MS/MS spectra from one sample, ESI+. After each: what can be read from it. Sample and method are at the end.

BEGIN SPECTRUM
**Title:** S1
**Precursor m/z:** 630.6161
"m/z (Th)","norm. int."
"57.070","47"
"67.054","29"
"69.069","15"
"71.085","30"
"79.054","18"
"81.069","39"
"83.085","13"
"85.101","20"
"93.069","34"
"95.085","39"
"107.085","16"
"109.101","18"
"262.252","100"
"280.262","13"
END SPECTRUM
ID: Tentatively the lipid Cer 42:2;O2 (C42H81NO3, [M+H-H2O]+). Confidence 0.58. tR 16.3 min.
Fragment ions: 57.070 = C4H9+; 67.054 = C5H7+; 69.069 = C5H9+; 71.085 = C5H11+; 79.054 = C6H7+; 81.069 = C6H9+; 83.085 = C6H11+; 85.101 = C6H13+; 93.069 = C7H9+; 95.085 = C7H11+; 107.085 = C8H11+; 109.101 = C8H13+; 262.252 = C18H32N+; 280.262 = C18H34NO+

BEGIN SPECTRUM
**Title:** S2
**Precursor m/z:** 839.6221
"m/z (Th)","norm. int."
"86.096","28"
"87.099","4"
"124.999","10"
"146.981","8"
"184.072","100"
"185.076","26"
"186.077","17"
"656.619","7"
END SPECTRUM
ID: Best ion formula, uncertain: C45H89N2NaO8P+. This ion alone may not settle the call. Confidence 0.86. tR 16.3 min.
Fragment ions: 86.096 = C5H12N+; 146.981 = C2H5NaO4P+

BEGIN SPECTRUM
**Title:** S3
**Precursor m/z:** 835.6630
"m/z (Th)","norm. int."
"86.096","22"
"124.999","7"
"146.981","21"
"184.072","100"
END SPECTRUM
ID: Best ion formula, uncertain: C47H93N2NaO6P+. Confidence 0.60. tR 16.3 min.
Fragment ions: 86.096 = C5H12N+; 146.981 = C2H5NaO4P+

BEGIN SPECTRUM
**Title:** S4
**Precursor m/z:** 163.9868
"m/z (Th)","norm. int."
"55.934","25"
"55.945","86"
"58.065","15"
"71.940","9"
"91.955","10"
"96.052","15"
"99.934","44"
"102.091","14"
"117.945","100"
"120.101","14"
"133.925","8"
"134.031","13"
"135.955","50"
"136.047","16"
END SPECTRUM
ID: Reads as inorganic or metal-containing ion. Confidence 0.80. tR 16.3 min.

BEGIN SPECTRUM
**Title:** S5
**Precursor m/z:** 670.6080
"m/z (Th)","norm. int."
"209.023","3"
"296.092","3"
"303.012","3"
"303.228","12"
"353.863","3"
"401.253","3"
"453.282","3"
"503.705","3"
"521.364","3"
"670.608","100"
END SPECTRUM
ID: Composition C42H81NNaO3+; not identified further. This ion alone may not settle the call. tR 16.3 min.

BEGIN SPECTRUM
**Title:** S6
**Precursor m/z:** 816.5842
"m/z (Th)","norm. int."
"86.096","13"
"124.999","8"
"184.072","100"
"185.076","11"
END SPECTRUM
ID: Best ion formula, uncertain: C46H84NNaO7P+. Confidence 0.57. tR 16.3 min.
Fragment ions: 86.096 = C5H12N+

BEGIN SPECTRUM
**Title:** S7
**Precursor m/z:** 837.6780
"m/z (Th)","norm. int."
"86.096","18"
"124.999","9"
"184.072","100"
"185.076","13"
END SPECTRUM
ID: Best ion formula, uncertain: C47H95N2NaO6P+. A better scan would help confirm this. Confidence 0.74. tR 16.3 min.
Fragment ions: 86.096 = C5H12N+

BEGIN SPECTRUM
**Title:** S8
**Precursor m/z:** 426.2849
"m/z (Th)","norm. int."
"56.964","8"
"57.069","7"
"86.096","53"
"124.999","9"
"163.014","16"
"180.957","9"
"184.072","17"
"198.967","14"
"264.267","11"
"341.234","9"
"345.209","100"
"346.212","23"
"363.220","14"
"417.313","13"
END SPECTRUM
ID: Low-mass fragments fit 86.096 C5H12N+, 57.069 C4H9+. tR 16.3 min.

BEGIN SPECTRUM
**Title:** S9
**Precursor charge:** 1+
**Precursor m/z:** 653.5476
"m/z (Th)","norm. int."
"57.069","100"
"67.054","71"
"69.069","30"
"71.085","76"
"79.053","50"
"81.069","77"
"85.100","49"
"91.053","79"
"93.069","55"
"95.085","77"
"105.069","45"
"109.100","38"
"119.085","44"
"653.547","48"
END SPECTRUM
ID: C43H73O4+; most likely C43H74O5 as [M+H-H2O]+. No structure assigned. Likely class: Glycerolipids. Confidence 0.88. tR 16.3 min.
Fragment ions: 57.069 = C4H9+; 67.054 = C5H7+; 69.069 = C5H9+; 71.085 = C5H11+; 79.053 = C6H7+; 81.069 = C6H9+; 85.100 = C6H13+; 91.053 = C7H7+; 93.069 = C7H9+; 95.085 = C7H11+; 105.069 = C8H9+; 109.100 = C8H13+; 119.085 = C9H11+; 653.547 = C43H73O4+ (precursor)

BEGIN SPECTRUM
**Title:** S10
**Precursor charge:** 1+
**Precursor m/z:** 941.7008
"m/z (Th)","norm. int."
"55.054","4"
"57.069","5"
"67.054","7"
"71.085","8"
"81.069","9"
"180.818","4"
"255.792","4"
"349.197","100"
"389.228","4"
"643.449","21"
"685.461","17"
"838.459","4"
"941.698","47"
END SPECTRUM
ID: Best ion formula, uncertain: C55H98NaO10+. tR 16.4 min.
Fragment ions: 55.054 = C4H7+; 57.069 = C4H9+; 67.054 = C5H7+; 71.085 = C5H11+; 81.069 = C6H9+; 643.449 = C37H64NaO7+; 685.461 = C39H66NaO8+; 941.698 = C55H98NaO10+ (precursor)

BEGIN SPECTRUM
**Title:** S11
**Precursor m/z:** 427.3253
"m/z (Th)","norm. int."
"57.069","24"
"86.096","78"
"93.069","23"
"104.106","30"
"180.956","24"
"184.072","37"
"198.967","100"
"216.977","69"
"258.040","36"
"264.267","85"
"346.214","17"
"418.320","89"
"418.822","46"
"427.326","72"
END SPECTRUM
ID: Low-mass fragments fit 104.106 C5H14NO+, 93.069 C7H9+, 86.096 C5H12N+, 57.069 C4H9+. tR 16.3 min.

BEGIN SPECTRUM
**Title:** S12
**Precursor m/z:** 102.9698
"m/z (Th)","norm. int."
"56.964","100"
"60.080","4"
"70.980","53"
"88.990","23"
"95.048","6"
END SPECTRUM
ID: Likely calcium adduct ion: CaCH3O3+. Confidence 0.91. tR 16.2 min.

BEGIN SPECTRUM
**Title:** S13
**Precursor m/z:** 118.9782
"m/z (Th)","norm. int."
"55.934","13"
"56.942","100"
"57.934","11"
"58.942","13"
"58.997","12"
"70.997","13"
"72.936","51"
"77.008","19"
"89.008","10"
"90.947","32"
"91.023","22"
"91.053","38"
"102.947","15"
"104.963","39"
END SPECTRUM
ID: Likely iron adduct ion: FeC2H7O2+. Confidence 0.97. tR 16.4 min.

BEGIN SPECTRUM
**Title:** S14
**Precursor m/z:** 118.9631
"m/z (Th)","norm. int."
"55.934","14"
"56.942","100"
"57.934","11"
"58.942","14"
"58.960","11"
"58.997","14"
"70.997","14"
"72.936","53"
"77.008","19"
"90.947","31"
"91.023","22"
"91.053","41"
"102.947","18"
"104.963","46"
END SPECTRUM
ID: Reads as inorganic or metal-containing ion. Confidence 0.80. tR 16.3 min.

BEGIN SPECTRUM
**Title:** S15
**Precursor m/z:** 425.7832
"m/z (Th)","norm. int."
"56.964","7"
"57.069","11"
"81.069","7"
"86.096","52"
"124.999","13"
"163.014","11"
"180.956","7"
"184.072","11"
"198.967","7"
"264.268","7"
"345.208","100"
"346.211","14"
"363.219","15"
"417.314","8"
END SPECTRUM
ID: Low-mass fragments fit 86.096 C5H12N+, 81.069 C6H9+, 57.069 C4H9+. tR 16.3 min.

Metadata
Acquired on: Orbitrap Fusion Lumos
Method: C18 HSS T3, positive mode
Run type: blank
Data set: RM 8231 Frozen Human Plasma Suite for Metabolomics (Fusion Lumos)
